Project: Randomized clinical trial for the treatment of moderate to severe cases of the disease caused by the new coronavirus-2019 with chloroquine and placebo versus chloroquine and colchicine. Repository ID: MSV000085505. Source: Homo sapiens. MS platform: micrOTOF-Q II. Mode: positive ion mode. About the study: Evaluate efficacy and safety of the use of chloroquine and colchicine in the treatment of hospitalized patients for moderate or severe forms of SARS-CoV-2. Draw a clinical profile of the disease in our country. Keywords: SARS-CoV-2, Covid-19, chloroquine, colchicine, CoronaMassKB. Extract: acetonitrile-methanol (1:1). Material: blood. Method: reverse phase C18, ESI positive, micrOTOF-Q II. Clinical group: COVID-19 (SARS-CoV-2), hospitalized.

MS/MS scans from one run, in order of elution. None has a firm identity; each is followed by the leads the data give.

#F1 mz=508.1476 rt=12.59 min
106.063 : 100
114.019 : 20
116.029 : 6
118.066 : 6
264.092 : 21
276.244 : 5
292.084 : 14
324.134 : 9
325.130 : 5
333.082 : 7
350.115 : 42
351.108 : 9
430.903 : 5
Candidate ion formulas, none certain: C23H26NO12+ 0.11. Small ions: 114.019 C4H4NO3+.

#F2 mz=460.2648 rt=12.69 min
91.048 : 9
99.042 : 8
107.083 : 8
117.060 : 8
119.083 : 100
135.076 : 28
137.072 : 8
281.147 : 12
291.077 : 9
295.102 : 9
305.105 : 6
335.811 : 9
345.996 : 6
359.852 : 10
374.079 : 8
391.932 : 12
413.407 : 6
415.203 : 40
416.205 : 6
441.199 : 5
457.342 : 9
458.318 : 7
Ion formula probably C26H38NO6+. Much of the strong signal is not assigned to this ion.

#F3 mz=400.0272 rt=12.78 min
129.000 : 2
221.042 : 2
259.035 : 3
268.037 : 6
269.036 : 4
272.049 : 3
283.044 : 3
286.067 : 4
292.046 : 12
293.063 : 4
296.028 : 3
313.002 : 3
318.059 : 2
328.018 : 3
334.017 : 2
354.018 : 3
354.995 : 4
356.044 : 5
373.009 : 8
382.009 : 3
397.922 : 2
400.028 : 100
Unknown.
